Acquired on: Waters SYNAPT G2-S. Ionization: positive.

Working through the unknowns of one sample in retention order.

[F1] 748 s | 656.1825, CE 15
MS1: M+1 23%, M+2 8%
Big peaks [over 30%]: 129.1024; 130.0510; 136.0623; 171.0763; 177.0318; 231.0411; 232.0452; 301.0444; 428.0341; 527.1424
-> Losses from the precursor: C5H7NO3 to 527.1424. Fragments with one fitting formula: 171.0763 C7H11N2O3+, 129.1024 C6H13N2O+. Formula: undetermined. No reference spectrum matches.

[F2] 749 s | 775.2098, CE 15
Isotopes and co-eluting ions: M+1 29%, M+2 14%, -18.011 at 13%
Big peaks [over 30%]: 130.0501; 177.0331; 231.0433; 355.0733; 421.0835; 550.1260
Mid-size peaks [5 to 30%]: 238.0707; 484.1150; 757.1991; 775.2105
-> Losses from the precursor: H2O to 757.1991. Fragments: 757.1991 C26H41N6O16S2+, 130.0501 C5H8NO3+. Ion formula probably C26H43N6O17S2+. Confidence 0.59.
Possible structures for C26H42N6O17S2 [M+H]+ (probability): 0.17 NC(CCC(=O)NC(CSSCC(NC(=O)CCC(NCC(=O)C(O)C(O)C(O)CO)C(=O)O)C(=O)NCC(=O)O)C(=O)NCC(=O)O)C(=O)O (in silico) | 0.83 not listed

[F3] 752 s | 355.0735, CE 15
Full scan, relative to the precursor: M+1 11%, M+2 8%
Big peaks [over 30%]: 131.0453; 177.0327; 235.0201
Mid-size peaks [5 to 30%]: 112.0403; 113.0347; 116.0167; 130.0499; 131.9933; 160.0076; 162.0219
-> [M+H]+ of C10H18N4O6S2; a weak lead is Cys-Gly disulfide, NC(CSSCC(N)C(=O)NCC(=O)O)C(=O)NCC(=O)O or something close to it. Confidence 0.52.
Possible structures for C10H18N4O6S2 [M+H]+ (probability): 0.40 Cys-Gly disulfide, NC(CSSCC(N)C(=O)NCC(=O)O)C(=O)NCC(=O)O | 0.60 not listed

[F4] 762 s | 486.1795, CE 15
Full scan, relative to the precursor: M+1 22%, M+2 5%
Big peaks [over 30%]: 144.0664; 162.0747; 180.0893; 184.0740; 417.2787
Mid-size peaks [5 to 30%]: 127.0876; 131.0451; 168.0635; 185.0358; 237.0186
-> Losses from the precursor: C12H20O10 to 162.0747. Fragments with one fitting formula: 144.0664 C6H10NO3+. Formula: undetermined. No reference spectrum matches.

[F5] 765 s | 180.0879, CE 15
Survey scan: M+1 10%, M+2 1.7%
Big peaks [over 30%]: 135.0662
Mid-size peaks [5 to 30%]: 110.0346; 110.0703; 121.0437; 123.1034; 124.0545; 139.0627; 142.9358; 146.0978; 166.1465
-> Losses from the precursor: CH3NO to 135.0662. Peaks explained: 135.0662 C6H7N4+, 110.0346 C4H4N3O+. Composition C7H10N5O+; not identified further.

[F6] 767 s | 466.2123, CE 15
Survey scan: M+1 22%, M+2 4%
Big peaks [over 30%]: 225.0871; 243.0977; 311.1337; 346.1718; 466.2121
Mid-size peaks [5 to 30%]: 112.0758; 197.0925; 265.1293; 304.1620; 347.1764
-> Losses from the precursor: C6H10O5 to 304.1620. Fragments with one fitting formula: 112.0758 C6H10NO+. Formula: undetermined. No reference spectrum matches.

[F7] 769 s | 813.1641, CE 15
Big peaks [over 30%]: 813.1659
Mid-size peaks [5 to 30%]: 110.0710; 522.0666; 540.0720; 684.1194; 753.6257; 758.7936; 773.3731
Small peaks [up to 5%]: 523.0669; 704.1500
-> Fragments with one fitting formula: 110.0710 C5H8N3+. Formula: undetermined. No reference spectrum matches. The spectrum may be mixed.

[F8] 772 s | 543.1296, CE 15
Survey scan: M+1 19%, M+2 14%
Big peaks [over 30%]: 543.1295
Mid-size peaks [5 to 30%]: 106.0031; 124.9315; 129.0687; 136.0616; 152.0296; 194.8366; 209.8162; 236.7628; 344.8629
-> Formula: undetermined. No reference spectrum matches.
